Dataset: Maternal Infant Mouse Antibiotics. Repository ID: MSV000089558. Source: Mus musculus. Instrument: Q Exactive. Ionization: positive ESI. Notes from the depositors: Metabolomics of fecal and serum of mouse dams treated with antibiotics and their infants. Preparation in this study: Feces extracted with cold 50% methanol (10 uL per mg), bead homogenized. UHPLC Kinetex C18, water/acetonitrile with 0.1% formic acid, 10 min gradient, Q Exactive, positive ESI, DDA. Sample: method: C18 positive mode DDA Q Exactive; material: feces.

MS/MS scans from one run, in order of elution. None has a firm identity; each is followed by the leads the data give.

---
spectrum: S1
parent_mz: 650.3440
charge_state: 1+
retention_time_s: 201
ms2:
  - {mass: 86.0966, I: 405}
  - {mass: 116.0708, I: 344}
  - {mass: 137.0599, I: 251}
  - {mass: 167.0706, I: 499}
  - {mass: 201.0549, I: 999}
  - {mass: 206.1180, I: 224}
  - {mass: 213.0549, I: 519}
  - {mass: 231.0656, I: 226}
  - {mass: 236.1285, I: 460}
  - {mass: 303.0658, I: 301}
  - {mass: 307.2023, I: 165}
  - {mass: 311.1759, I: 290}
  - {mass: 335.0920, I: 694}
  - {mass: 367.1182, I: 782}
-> Fragments with one fitting formula: 167.0706 C9H11O3+, 137.0599 C8H9O2+, 116.0708 C5H10NO2+, 86.0966 C5H12N+. Often a marker: 86.0966 (leucine or isoleucine immonium); isomers are possible. Formula candidates: C36H48N3O8+ (100% of fragment height). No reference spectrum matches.

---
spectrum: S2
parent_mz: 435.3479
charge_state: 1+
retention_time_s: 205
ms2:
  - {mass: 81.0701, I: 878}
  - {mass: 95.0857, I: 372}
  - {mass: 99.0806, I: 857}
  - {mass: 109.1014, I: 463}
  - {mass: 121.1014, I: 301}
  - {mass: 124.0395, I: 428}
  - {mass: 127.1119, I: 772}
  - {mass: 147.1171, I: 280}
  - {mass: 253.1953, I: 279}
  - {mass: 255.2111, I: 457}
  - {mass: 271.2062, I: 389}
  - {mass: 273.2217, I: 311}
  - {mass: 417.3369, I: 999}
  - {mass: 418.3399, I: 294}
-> Neutral losses: H2O to 417.3369. Fragments with one fitting formula: 147.1171 C11H15+, 127.1119 C8H15O+, 124.0395 C6H6NO2+, 109.1014 C8H13+, 99.0806 C6H11O+, 95.0857 C7H11+, 81.0701 C6H9+. No confident formula. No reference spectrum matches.

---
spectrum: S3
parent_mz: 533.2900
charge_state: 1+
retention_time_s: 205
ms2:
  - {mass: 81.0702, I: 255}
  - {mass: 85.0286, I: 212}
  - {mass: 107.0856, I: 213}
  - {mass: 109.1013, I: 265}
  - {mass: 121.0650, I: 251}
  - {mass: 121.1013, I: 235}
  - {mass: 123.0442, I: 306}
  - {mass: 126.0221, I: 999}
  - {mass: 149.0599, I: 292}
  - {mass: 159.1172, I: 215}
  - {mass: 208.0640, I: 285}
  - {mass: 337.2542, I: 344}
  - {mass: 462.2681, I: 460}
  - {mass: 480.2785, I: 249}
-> Best ion formula, uncertain: C25H45N2O8S+. This ion alone may not settle the call. Estimated probability 0.80.
Peaks:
m/z 208.0640 C7H14NO4S+
m/z 159.1172 C12H15+
m/z 149.0599 C9H9O2+
m/z 126.0221 C2H8NO3S+
m/z 123.0442 C7H7O2+
m/z 121.0650 C8H9O+
m/z 109.1013 C8H13+
m/z 107.0856 C8H11+
m/z 85.0286 C4H5O2+
m/z 81.0702 C6H9+

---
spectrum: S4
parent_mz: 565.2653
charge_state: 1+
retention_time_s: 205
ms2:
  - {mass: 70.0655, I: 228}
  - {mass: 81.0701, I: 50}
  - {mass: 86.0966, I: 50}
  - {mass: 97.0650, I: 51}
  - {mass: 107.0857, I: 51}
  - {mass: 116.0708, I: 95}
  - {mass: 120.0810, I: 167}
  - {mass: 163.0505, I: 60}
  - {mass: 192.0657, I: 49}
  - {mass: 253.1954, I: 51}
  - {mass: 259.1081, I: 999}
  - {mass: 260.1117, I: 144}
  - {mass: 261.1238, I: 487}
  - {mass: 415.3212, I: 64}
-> Fragments with one fitting formula: 120.0810 C8H10N+, 116.0708 C5H10NO2+, 107.0857 C8H11+, 97.0650 C6H9O+, 81.0701 C6H9+, 70.0655 C4H8N+. Often a marker: 120.0810 (phenylalanine immonium), 70.0655 (proline immonium); isomers are possible. No confident formula. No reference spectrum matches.

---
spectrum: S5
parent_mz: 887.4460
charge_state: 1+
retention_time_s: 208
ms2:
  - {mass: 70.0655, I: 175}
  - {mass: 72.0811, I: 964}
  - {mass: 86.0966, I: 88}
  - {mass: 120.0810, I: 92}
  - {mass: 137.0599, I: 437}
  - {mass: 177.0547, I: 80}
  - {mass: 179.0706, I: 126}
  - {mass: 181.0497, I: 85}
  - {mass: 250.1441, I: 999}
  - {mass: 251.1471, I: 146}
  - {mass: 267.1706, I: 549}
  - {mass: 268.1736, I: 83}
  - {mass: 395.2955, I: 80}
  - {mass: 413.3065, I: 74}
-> Fragments with one fitting formula: 137.0599 C8H9O2+, 120.0810 C8H10N+, 86.0966 C5H12N+, 72.0811 C4H10N+, 70.0655 C4H8N+. Often a marker: 70.0655 (proline immonium); isomers are possible. No confident formula. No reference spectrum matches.

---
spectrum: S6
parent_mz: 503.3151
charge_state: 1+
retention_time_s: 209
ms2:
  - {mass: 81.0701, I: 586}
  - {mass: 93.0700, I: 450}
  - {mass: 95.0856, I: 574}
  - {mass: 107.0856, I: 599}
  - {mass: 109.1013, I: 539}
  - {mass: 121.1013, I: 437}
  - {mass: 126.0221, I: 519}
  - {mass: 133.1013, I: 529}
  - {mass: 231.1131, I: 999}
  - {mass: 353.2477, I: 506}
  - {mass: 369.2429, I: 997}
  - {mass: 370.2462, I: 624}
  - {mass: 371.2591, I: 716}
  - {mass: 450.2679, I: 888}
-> Best ion formula, uncertain: C25H47N2O6S+. Class: Steroids and steroid derivatives. Estimated probability 0.70.
Peaks:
m/z 450.2679 C25H40NO4S+ (2 H2O + NH3 lost)
m/z 371.2591 C24H35O3+
m/z 370.2462 C19H34N2O5+•
m/z 231.1131 C13H15N2O2+
m/z 126.0221 C2H8NO3S+
m/z 109.1013 C8H13+
m/z 107.0856 C8H11+
m/z 95.0856 C7H11+
m/z 93.0700 C7H9+
m/z 81.0701 C6H9+

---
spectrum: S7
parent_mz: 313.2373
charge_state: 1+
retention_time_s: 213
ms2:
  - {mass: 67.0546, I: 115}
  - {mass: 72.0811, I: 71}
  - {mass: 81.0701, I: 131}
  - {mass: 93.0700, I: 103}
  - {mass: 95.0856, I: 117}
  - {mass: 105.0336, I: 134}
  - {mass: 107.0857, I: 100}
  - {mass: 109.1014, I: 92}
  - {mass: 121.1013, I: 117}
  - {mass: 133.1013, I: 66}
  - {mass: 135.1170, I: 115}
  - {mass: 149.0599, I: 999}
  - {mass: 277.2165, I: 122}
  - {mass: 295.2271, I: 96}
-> The ion is C18H33O4+. This scan alone may not settle the call. Estimated probability 0.90.
Peaks:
m/z 295.2271 C18H31O3+ (H2O lost)
m/z 277.2165 C18H29O2+ (2 H2O lost)
m/z 149.0599 C9H9O2+
m/z 109.1014 C8H13+
m/z 107.0857 C8H11+
m/z 105.0336 C7H5O+
m/z 95.0856 C7H11+
m/z 93.0700 C7H9+
m/z 81.0701 C6H9+
m/z 67.0546 C5H7+

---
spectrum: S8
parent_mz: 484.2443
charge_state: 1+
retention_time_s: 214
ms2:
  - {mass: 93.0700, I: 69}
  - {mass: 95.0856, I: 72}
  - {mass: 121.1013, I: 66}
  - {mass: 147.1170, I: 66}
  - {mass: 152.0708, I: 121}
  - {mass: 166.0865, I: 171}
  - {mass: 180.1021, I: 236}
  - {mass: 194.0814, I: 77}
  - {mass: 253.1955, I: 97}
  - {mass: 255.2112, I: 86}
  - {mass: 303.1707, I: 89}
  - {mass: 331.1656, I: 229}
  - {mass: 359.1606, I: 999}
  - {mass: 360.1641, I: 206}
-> Best ion formula, uncertain: C26H34N3O6+. Estimated probability 0.57.
Peaks:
m/z 359.1606 C19H23N2O5+
m/z 331.1656 C18H23N2O4+
m/z 303.1707 C17H23N2O3+
m/z 255.2112 C19H27+
m/z 253.1955 C19H25+
m/z 194.0814 C10H12NO3+
m/z 180.1021 C10H14NO2+
m/z 166.0865 C9H12NO2+
m/z 152.0708 C8H10NO2+
m/z 147.1170 C11H15+
m/z 95.0856 C7H11+
m/z 93.0700 C7H9+

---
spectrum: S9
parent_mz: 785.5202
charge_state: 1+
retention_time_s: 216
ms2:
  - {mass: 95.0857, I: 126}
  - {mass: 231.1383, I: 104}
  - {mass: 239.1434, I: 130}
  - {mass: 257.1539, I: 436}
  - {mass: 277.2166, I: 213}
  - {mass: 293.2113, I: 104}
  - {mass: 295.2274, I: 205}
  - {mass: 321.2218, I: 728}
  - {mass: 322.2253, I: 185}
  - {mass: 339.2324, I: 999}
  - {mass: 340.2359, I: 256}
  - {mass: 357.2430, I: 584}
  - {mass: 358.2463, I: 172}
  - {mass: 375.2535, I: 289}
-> Best ion formula, uncertain: C46H73O10+. Estimated probability 0.77.
Peaks:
m/z 375.2535 C23H35O4+
m/z 357.2430 C23H33O3+
m/z 339.2324 C23H31O2+
m/z 321.2218 C23H29O+
m/z 295.2274 C18H31O3+
m/z 293.2113 C18H29O3+
m/z 277.2166 C18H29O2+
m/z 257.1539 C17H21O2+
m/z 239.1434 C17H19O+
m/z 231.1383 C15H19O2+
m/z 95.0857 C7H11+
Possible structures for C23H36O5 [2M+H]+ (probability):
CC(CC(=O)O)C1CCC2C3C(=O)CC4CC(O)CCC4(C)C3CC(O)C12C, p=0.30
20,22-dihydrodigoxigenin, CC12CCC(O)CC1CCC1C2CC(O)C2(C)C(C3COC(=O)C3)CCC12O, p=0.14
CC12CCC(O)CC1CC(=O)C1C2CC(O)C2(C)C(CCCC(=O)O)CCC12, p=0.04
none of these, p=0.52

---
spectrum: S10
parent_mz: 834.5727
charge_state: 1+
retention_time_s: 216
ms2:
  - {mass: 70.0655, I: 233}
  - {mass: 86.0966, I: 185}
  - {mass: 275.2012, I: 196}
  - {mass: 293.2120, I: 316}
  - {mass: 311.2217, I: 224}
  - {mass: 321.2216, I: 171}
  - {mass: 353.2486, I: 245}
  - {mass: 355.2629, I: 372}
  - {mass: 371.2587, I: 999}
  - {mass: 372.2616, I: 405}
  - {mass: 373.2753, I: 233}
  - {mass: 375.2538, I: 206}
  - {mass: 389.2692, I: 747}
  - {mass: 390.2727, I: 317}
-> Fragments with one fitting formula: 86.0966 C5H12N+, 70.0655 C4H8N+. Often a marker: 86.0966 (leucine or isoleucine immonium), 70.0655 (proline immonium); isomers are possible. No confident formula. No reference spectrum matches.

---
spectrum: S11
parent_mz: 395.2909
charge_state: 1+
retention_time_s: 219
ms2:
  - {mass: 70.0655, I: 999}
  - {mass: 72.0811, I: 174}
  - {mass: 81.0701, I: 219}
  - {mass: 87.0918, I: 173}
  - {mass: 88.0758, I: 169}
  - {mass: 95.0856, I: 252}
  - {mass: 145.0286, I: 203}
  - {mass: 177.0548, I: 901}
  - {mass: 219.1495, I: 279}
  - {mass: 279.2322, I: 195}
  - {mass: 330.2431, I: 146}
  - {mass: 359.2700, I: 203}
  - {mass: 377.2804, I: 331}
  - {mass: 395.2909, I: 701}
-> Best ion formula, uncertain: C22H39N2O4+. Estimated probability 0.78.
Peaks:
m/z 395.2909 C22H39N2O4+ precursor
m/z 377.2804 C22H37N2O3+ (H2O lost)
m/z 359.2700 C22H35N2O2+ (2 H2O lost)
m/z 330.2431 C21H32NO2+ (CH7NO2 lost)
m/z 279.2322 C18H31O2+
m/z 219.1495 C13H19N2O+
m/z 177.0548 C10H9O3+
m/z 145.0286 C9H5O2+
m/z 95.0856 C7H11+
m/z 88.0758 C4H10NO+
m/z 87.0918 C4H11N2+
m/z 81.0701 C6H9+
m/z 72.0811 C4H10N+
m/z 70.0655 C4H8N+

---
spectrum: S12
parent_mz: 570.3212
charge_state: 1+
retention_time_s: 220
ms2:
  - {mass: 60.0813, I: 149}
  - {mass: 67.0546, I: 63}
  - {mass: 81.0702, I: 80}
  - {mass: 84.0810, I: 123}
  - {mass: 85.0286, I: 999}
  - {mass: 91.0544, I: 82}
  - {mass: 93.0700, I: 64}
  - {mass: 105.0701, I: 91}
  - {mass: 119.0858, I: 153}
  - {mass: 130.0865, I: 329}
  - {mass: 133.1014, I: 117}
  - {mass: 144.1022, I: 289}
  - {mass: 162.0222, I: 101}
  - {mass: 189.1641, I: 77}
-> Formula candidates: C28H48N3O7S+ (100% of fragment height); C36H44NO5+ (95% of fragment height). Assuming C28H48N3O7S+: fragment formulas: 189.1641 C14H21+, 162.0222 C5H8NO3S+, 144.1022 C7H14NO2+, 130.0865 C6H12NO2+, 119.0858 C9H11+, 105.0701 C8H9+, 93.0700 C7H9+, 91.0544 C7H7+, 85.0286 C4H5O2+, 84.0810 C5H10N+, 81.0702 C6H9+, 67.0546 C5H7+, 60.0813 C3H10N+. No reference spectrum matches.

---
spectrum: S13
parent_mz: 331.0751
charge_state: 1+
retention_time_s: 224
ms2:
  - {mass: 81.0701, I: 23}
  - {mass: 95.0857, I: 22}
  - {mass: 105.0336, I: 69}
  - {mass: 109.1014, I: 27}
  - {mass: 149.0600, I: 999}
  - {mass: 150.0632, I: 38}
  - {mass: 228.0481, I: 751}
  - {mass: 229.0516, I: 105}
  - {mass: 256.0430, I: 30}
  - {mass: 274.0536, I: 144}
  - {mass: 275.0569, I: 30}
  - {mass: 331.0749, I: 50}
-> Formula candidates: C16H15N2O4S+ (82% of fragment height). Top candidate: [M+H]+ of C16H14N2O4S. Assuming C16H15N2O4S+: fragments: 274.0536 C14H12NO3S+, 228.0481 C13H10NOS+, 149.0600 C9H9O2+, 105.0336 C7H5O+. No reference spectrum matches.

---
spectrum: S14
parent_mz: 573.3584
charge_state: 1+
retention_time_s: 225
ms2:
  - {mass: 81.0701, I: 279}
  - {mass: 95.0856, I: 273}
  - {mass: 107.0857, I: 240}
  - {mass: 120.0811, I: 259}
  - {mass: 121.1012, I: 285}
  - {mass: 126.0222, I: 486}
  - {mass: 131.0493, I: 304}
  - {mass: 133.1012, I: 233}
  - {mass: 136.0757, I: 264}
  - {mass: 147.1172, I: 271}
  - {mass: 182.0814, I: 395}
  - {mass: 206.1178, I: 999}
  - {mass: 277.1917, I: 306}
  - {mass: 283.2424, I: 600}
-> Fragments with one fitting formula: 147.1172 C11H15+, 136.0757 C8H10NO+, 120.0811 C8H10N+, 107.0857 C8H11+, 95.0856 C7H11+, 81.0701 C6H9+. Often a marker: 136.0757 (tyrosine immonium), 120.0811 (phenylalanine immonium); isomers are possible. No confident formula. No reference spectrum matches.

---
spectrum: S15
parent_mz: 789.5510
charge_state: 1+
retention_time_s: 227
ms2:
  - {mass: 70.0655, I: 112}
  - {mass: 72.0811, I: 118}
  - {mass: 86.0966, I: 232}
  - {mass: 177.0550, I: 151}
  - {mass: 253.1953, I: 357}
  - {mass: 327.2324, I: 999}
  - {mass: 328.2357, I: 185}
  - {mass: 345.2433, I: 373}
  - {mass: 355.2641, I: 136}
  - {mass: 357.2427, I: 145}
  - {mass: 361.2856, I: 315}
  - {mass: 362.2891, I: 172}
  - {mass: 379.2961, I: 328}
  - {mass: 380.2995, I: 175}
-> Fragments with one fitting formula: 86.0966 C5H12N+, 72.0811 C4H10N+, 70.0655 C4H8N+. Often a marker: 86.0966 (leucine or isoleucine immonium); isomers are possible. No confident formula. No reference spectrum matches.

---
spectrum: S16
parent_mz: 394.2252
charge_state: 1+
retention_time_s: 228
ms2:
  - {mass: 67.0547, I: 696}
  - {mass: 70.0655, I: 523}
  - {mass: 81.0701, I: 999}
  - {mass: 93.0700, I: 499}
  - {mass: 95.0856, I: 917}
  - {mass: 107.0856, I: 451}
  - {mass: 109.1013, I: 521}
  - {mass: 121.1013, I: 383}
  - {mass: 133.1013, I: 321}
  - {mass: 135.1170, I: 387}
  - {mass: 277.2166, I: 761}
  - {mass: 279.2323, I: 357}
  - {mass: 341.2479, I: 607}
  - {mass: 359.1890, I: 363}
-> Best ion formula, uncertain: C18H36NO6S+. Estimated probability 0.59.
Peaks:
m/z 359.1890 C18H31O5S+ (H2O + NH3 lost)
m/z 109.1013 C8H13+
m/z 107.0856 C8H11+
m/z 95.0856 C7H11+
m/z 93.0700 C7H9+
m/z 81.0701 C6H9+
m/z 67.0547 C5H7+

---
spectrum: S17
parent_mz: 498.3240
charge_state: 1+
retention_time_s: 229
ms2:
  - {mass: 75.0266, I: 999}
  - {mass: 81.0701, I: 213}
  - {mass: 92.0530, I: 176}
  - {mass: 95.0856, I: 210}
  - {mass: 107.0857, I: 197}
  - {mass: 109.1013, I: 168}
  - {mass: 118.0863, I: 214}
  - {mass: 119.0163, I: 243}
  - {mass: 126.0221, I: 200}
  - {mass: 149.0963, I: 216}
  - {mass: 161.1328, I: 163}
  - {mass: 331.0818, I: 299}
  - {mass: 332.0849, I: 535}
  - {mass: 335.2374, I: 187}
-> C27H48NO5S+; most likely C27H47NO5S as [M+H]+. No structure assigned. This scan alone may not settle the call. Estimated probability 0.75.
Peaks:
m/z 335.2374 C24H31O+
m/z 161.1328 C12H17+
m/z 149.0963 C10H13O+
m/z 126.0221 C2H8NO3S+
m/z 119.0163 C4H7O2S+
m/z 118.0863 C5H12NO2+
m/z 109.1013 C8H13+
m/z 107.0857 C8H11+
m/z 95.0856 C7H11+
m/z 92.0530 C3H10NS+
m/z 81.0701 C6H9+
m/z 75.0266 C3H7S+
Possible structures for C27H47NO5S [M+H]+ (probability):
CC(CCC(=O)NCCS(C)=O)C1CCC2C3C(O)CC4CC(O)CCC4(C)C3CC(O)C12C, p=0.48
none of these, p=0.52

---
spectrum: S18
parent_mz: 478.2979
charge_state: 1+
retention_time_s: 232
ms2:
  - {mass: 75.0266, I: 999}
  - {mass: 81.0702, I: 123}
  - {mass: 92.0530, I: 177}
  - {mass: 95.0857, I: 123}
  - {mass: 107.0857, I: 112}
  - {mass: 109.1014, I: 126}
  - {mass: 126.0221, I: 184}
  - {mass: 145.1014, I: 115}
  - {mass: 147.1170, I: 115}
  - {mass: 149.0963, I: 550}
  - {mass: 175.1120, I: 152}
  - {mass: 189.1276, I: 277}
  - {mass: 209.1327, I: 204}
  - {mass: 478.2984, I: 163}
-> C27H44NO4S+; most likely C27H43NO4S as [M+H]+. No structure assigned. Estimated probability 0.85.
Peaks:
m/z 478.2984 C27H44NO4S+ precursor
m/z 209.1327 C16H17+
m/z 189.1276 C13H17O+
m/z 175.1120 C12H15O+
m/z 149.0963 C10H13O+
m/z 147.1170 C11H15+
m/z 145.1014 C11H13+
m/z 126.0221 C2H8NO3S+
m/z 109.1014 C8H13+
m/z 107.0857 C8H11+
m/z 95.0857 C7H11+
m/z 92.0530 C3H10NS+
m/z 81.0702 C6H9+
m/z 75.0266 C3H7S+
Possible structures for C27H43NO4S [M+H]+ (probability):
CSCCNC(=O)CCC(C)C1CCC2C3C(=O)CC4CC(O)CCC4(C)C3CC(=O)C12C (in silico), p=0.15
CSCCNC(=O)CCC(C)C1CCC2C3C(=O)C(=O)C4CC(O)CCC4(C)C3CCC12C (in silico), p=0.03
none of these, p=0.82

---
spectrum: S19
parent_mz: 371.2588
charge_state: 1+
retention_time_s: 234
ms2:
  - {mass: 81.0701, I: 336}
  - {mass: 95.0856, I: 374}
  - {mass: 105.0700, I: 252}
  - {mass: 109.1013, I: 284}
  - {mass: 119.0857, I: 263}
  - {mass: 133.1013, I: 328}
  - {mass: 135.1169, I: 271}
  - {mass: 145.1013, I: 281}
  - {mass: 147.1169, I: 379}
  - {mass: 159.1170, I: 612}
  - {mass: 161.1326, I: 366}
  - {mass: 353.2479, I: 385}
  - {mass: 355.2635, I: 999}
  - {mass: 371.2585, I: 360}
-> The ion is C24H35O3+. Class: Steroids and steroid derivatives. Possibly formed in the source. Estimated probability 1.00.
Peaks:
m/z 371.2585 C24H35O3+ precursor
m/z 353.2479 C24H33O2+ (H2O lost)
m/z 161.1326 C12H17+
m/z 159.1170 C12H15+
m/z 147.1169 C11H15+
m/z 145.1013 C11H13+
m/z 119.0857 C9H11+
m/z 109.1013 C8H13+
m/z 105.0700 C8H9+
m/z 95.0856 C7H11+
m/z 81.0701 C6H9+

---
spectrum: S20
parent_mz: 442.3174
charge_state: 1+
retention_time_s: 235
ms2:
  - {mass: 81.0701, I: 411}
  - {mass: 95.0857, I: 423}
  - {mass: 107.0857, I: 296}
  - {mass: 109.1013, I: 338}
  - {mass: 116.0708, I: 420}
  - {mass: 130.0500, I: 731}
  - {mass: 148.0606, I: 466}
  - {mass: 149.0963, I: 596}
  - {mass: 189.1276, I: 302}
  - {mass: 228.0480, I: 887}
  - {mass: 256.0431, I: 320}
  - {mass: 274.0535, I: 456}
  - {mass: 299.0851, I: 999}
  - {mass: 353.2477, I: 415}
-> Best ion formula, uncertain: C24H44NO6+. Class: Steroids and steroid derivatives. Estimated probability 0.85.
Peaks:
m/z 353.2477 C24H33O2+ (H11NO4 lost)
m/z 189.1276 C13H17O+
m/z 149.0963 C10H13O+
m/z 109.1013 C8H13+
m/z 107.0857 C8H11+
m/z 95.0857 C7H11+
m/z 81.0701 C6H9+

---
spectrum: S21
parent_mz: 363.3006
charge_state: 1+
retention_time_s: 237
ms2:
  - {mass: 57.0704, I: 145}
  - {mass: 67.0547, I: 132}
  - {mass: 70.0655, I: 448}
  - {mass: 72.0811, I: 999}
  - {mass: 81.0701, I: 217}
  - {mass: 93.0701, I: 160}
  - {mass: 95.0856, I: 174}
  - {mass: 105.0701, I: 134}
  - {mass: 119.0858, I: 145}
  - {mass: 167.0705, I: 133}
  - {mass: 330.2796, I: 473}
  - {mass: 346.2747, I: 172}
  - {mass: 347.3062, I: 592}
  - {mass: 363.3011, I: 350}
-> The ion is C22H39N2O2+. This scan alone may not settle the call. Estimated probability 0.92.
Peaks:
m/z 363.3011 C22H39N2O2+ precursor
m/z 346.2747 C22H36NO2+ (NH3 lost)
m/z 119.0858 C9H11+
m/z 105.0701 C8H9+
m/z 95.0856 C7H11+
m/z 93.0701 C7H9+
m/z 81.0701 C6H9+
m/z 72.0811 C4H10N+
m/z 70.0655 C4H8N+
m/z 67.0547 C5H7+
m/z 57.0704 C4H9+

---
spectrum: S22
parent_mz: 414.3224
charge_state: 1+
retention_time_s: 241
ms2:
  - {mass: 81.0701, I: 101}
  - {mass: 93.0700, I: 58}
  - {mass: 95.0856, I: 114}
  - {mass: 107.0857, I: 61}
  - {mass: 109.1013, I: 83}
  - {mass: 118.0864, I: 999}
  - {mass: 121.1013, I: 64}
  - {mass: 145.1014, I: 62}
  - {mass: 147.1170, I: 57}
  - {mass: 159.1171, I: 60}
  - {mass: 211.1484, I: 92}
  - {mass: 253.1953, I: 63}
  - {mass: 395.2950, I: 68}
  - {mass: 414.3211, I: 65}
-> C23H44NO5+; most likely C23H43NO5 as [M+H]+. No structure assigned. Class: Fatty Acyls. This scan alone may not settle the call. Estimated probability 0.79.
Peaks:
m/z 414.3211 C23H44NO5+ precursor
m/z 211.1484 C16H19+
m/z 159.1171 C12H15+
m/z 147.1170 C11H15+
m/z 145.1014 C11H13+
m/z 118.0864 C5H12NO2+
m/z 109.1013 C8H13+
m/z 107.0857 C8H11+
m/z 95.0856 C7H11+
m/z 93.0700 C7H9+
m/z 81.0701 C6H9+

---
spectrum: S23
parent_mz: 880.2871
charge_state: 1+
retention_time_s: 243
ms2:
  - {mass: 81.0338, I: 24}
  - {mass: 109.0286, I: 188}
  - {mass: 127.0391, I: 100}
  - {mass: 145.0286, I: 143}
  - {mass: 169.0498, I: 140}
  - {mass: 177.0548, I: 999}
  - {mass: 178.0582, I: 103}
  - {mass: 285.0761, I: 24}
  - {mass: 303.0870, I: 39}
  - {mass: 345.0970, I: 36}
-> Tentatively COc1cc(C=CC(=O)OCC2OC(COC(C)=O)(OC3OC(COC(C)=O)C(O)C(OC(C)=O)C3OC(C)=O)C(OC(=O)C=Cc3ccc(O)c(OC)c3)C2O)ccc1O or a related isomer (C40H46O21, [M+NH4]+). Class: Carboxylic acids and derivatives. Estimated probability 0.53.
Peaks:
m/z 177.0548 C10H9O3+
m/z 169.0498 C8H9O4+
m/z 145.0286 C9H5O2+
m/z 127.0391 C6H7O3+
m/z 109.0286 C6H5O2+
Possible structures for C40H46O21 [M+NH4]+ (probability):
COc1cc(C=CC(=O)OCC2OC(COC(C)=O)(OC3OC(COC(C)=O)C(OC(C)=O)C(O)C3OC(C)=O)C(OC(=O)C=Cc3ccc(O)c(OC)c3)C2O)ccc1O, p=0.30
COc1cc(C=CC(=O)OCC2OC(COC(C)=O)(OC3OC(COC(C)=O)C(O)C(OC(C)=O)C3OC(C)=O)C(OC(=O)C=Cc3ccc(O)c(OC)c3)C2O)ccc1O, p=0.19
COc1cc(C=CC(=O)OCC2OC(COC(C)=O)(OC3OC(COC(C)=O)C(OC(C)=O)C(OC(C)=O)C3O)C(OC(=O)C=Cc3ccc(O)c(OC)c3)C2O)ccc1O, p=0.09
none of these, p=0.42

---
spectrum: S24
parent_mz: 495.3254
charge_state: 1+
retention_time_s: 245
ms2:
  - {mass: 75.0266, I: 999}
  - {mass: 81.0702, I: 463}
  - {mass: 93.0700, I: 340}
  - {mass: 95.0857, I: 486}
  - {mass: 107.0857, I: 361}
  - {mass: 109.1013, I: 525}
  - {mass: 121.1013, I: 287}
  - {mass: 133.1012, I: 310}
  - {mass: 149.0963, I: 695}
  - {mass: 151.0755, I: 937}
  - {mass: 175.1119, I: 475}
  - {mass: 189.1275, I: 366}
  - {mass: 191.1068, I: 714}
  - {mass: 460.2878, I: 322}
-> C27H47N2O4S+; most likely C27H43NO4S as [M+NH4]+. No structure assigned. Class: Steroids and steroid derivatives. Estimated probability 0.87.
Peaks:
m/z 460.2878 C27H42NO3S+ (H2O + NH3 lost)
m/z 191.1068 C12H15O2+
m/z 189.1275 C13H17O+
m/z 175.1119 C12H15O+
m/z 151.0755 C9H11O2+
m/z 149.0963 C10H13O+
m/z 109.1013 C8H13+
m/z 107.0857 C8H11+
m/z 95.0857 C7H11+
m/z 93.0700 C7H9+
m/z 81.0702 C6H9+
m/z 75.0266 C3H7S+

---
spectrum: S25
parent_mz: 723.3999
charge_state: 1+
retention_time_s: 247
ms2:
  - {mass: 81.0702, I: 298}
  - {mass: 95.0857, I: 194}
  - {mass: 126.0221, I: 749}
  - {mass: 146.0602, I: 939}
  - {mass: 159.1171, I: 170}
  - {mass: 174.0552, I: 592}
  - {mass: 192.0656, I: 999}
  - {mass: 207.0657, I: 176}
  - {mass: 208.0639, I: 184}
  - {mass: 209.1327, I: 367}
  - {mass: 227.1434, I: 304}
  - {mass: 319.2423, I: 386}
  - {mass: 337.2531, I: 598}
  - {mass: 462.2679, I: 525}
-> Fragments with one fitting formula: 159.1171 C12H15+, 95.0857 C7H11+, 81.0702 C6H9+. No confident formula. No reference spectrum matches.

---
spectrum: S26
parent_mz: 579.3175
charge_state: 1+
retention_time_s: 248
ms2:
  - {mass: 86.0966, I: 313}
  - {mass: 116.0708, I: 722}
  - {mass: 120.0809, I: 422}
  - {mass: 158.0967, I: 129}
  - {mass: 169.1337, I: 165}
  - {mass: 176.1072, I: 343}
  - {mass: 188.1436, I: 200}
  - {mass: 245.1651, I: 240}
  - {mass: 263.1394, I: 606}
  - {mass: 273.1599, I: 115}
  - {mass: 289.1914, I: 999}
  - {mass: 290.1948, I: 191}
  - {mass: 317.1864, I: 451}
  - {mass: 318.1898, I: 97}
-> C32H43N4O6+; most likely C32H42N4O6 as [M+H]+. No structure assigned. Estimated probability 0.81.
Peaks:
m/z 317.1864 C18H25N2O3+
m/z 289.1914 C17H25N2O2+
m/z 273.1599 C16H21N2O2+
m/z 263.1394 C14H19N2O3+
m/z 245.1651 C15H21N2O+
m/z 188.1436 C13H18N+
m/z 176.1072 C11H14NO+
m/z 169.1337 C9H17N2O+
m/z 158.0967 C11H12N+
m/z 120.0809 C8H10N+
m/z 116.0708 C5H10NO2+
m/z 86.0966 C5H12N+

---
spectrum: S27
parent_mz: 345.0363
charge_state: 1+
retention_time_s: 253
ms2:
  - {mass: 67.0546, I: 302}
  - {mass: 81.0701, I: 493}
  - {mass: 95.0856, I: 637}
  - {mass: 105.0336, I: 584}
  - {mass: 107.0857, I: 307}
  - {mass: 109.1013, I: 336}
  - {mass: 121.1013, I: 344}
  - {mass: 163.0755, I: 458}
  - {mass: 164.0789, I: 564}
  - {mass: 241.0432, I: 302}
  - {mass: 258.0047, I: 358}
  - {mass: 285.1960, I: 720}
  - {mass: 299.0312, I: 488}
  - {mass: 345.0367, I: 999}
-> Best ion formula, uncertain: C16H13N2O3S2+. This scan alone may not settle the call.

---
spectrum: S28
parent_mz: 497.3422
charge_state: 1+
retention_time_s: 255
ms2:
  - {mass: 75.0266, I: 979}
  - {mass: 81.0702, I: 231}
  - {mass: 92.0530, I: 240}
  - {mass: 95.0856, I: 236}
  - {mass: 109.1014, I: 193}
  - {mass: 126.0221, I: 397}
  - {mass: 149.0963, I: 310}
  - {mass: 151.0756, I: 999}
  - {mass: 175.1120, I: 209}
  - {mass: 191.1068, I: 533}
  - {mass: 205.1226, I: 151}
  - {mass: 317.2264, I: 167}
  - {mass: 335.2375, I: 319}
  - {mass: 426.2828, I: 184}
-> Formula candidates: C27H49N2O4S+ (100% of fragment height). Assuming C27H49N2O4S+: fragments: 426.2828 C27H40NOS+, 205.1226 C13H17O2+, 191.1068 C12H15O2+, 175.1120 C12H15O+, 151.0756 C9H11O2+, 149.0963 C10H13O+, 126.0221 C2H8NO3S+, 109.1014 C8H13+, 95.0856 C7H11+, 92.0530 C3H10NS+, 81.0702 C6H9+, 75.0266 C3H7S+. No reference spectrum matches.

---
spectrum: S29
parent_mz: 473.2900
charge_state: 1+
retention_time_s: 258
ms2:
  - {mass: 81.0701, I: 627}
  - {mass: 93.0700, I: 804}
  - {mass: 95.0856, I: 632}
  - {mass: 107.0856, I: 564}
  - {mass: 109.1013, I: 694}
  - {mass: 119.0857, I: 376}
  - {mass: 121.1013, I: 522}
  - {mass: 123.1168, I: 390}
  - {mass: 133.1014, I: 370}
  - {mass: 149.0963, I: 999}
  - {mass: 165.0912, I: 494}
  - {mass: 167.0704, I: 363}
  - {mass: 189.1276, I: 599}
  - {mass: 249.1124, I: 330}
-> Best ion formula, uncertain: C28H41O6+. Estimated probability 0.88.
Peaks:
m/z 249.1124 C14H17O4+
m/z 189.1276 C13H17O+
m/z 167.0704 C9H11O3+
m/z 165.0912 C10H13O2+
m/z 149.0963 C10H13O+
m/z 123.1168 C9H15+
m/z 119.0857 C9H11+
m/z 109.1013 C8H13+
m/z 107.0856 C8H11+
m/z 95.0856 C7H11+
m/z 93.0700 C7H9+
m/z 81.0701 C6H9+
